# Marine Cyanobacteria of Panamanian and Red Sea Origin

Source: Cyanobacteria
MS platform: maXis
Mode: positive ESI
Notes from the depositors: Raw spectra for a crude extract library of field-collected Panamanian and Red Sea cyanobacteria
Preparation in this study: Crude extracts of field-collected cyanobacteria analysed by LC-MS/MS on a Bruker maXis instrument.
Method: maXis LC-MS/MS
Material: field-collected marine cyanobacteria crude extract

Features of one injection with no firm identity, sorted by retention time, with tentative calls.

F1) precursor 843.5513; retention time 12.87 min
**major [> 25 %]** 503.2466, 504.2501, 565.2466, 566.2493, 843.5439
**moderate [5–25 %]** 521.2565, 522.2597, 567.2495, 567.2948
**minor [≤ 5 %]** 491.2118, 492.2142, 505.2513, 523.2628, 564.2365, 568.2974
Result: Ion formula probably C53H71N4O5+. This scan alone may not settle the call.
Peak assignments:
- 843.5439 = C53H71N4O5+ precursor
- 565.2466 = C33H33N4O5+
- 521.2565 = C32H33N4O3+
- 503.2466 = C32H31N4O2+
- 492.2142 = C32H30NO4+
Candidates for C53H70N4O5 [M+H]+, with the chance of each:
- 0.21 Aristophyll-C, C=Cc1c(C)c2cc3nc(c4c5[nH]c(cc6nc(cc1[nH]2)C(C)=C6CC)c(C)c5C(=O)OC4=O)C(CCC(=O)OCC=C(C)CCCC(C)CCCC(C)CCCC(C)C)C3C
- 0.03 C=CC1=C(C)c2cc3[nH]c(c4c5[nH]c(cc6nc(cc1n2)C(C)=C6CC)c(C)c5C(=O)OC4=O)C(CCC(=O)OCC(C)=CCCC(C)CCCC(C)CCCC(C)CC)C3C
- 0.76 something else

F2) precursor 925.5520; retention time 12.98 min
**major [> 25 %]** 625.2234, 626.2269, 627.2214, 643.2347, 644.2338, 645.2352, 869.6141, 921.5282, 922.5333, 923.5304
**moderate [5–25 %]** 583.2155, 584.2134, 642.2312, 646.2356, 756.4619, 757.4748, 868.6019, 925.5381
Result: Ion formula probably C55H74N4NaO7+. Likely class: Tetrapyrroles and derivatives. This ion alone may not settle the call.
Peak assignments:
- 925.5381 = C55H74N4NaO7+ precursor
- 645.2352 = C35H34N4NaO7+
- 644.2338 = C36H35N3NaO7+
- 643.2347 = C37H36N2NaO7+
- 627.2214 = C35H32N4NaO6+
- 626.2269 = C36H33N3NaO6+
- 625.2234 = C38H34NaO7+
- 584.2134 = C34H31N3NaO5+

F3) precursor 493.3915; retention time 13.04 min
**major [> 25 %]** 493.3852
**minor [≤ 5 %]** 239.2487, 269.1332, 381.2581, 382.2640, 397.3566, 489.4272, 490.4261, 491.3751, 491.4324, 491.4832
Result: Ion formula probably C28H54NaO5+. This scan alone may not settle the call.

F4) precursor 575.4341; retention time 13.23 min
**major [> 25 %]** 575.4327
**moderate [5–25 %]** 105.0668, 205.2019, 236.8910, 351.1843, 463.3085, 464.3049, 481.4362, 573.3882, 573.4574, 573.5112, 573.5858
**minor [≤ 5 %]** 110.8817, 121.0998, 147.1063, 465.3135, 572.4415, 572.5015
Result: Ion formula probably C33H60NaO6+. This scan alone may not settle the call.

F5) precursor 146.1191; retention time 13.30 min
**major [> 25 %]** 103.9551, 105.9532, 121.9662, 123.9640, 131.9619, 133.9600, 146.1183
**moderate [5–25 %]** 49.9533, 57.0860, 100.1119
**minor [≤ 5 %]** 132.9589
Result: Likely inorganic or metal-containing ion.

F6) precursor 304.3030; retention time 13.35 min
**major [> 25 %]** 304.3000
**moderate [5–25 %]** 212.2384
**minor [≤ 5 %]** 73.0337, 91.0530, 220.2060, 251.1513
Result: [M]+ of C21H38N; a weak lead is Benzododecinium, CCCCCCCCCCCC[N+](C)(C)Cc1ccccc1 or something close to it.
Peak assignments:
- 304.3000 = C21H38N+ precursor
- 220.2060 = C15H26N+ loss of C6H12
- 212.2384 = C14H30N+ loss of C7H8
- 91.0530 = C7H7+
Candidates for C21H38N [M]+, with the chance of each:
- 0.66 Benzododecinium, CCCCCCCCCCCC[N+](C)(C)Cc1ccccc1
- 0.34 something else

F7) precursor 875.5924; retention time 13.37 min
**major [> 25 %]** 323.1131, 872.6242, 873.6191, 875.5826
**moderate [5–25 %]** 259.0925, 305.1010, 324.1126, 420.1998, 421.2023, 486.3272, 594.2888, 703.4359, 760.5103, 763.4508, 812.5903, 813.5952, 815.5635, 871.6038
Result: Ion formula probably C48H84NaO12+.

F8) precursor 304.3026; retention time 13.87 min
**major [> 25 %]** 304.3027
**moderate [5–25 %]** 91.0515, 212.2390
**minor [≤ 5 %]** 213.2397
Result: [M]+ of C21H38N; probably Benzododecinium, CCCCCCCCCCCC[N+](C)(C)Cc1ccccc1 or a near isomer. Likely class: Benzene and substituted derivatives.
Peak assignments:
- 304.3027 = C21H38N+ precursor
- 212.2390 = C14H30N+ loss of C7H8
Candidates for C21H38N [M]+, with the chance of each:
- 0.47 Benzododecinium, CCCCCCCCCCCC[N+](C)(C)Cc1ccccc1
- 0.53 something else

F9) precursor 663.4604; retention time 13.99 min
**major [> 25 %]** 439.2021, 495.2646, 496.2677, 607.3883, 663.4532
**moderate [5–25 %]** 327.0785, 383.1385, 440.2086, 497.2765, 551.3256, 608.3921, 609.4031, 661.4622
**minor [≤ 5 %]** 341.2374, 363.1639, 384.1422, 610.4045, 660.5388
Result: Likely Tris(2,4-di-tert-butylphenyl)phosphate, CC(C)(C)c1ccc(OP(=O)(Oc2ccc(C(C)(C)C)cc2C(C)(C)C)Oc2ccc(C(C)(C)C)cc2C(C)(C)C)c(C(C)(C)C)c1 (C42H63O4P, [M+H]+). Likely class: Organic phosphoric acids and derivatives.
Peak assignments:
- 663.4532 = C42H64O4P+ precursor
- 609.4031 = C38H58O4P+ loss of C4H6
- 607.3883 = C38H56O4P+ loss of C4H8
- 551.3256 = C34H48O4P+
- 497.2765 = C30H42O4P+
- 495.2646 = C30H40O4P+
- 439.2021 = C26H32O4P+
- 383.1385 = C22H24O4P+
Candidates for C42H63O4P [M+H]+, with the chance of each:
- 0.74 Tris(2,4-di-tert-butylphenyl)phosphate, CC(C)(C)c1ccc(OP(=O)(Oc2ccc(C(C)(C)C)cc2C(C)(C)C)Oc2ccc(C(C)(C)C)cc2C(C)(C)C)c(C(C)(C)C)c1
- 0.26 something else

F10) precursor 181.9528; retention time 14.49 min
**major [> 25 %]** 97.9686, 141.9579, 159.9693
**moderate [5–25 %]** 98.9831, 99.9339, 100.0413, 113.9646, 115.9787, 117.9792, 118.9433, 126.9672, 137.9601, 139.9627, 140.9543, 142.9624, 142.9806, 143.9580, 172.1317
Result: Likely inorganic or metal-containing ion.

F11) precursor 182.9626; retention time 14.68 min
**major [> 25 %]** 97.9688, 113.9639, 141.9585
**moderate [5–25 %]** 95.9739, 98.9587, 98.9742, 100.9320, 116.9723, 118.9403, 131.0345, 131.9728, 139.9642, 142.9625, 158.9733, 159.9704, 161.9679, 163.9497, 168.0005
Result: Likely inorganic or metal-containing ion.
